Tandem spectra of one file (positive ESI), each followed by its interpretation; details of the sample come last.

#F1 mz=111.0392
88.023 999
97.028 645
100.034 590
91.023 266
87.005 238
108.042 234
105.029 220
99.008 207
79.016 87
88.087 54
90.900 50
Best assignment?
Not annotated. tR 1.0 min.

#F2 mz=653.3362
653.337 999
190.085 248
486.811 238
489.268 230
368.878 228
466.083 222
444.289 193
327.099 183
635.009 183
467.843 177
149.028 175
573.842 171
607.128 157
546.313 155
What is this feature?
Composition C28H54NaO15+; not identified further. This ion alone may not settle the call. Much of the strong signal is not assigned to this ion. tR 2.9 min.

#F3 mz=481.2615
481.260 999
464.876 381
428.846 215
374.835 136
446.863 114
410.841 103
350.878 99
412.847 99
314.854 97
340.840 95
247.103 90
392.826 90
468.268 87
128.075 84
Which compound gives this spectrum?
Tentative composition C20H42NaO11+. This ion alone may not settle the call. tR 2.8 min.

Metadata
Species: Homo sapiens
Acquired on: maXis
This injection: extract: ethanol-water 1:1; method: C18 reverse phase, ESI positive, maXis; clinical group: healthy; material: facial skin swab
Study: Shiseido skin samples
Repository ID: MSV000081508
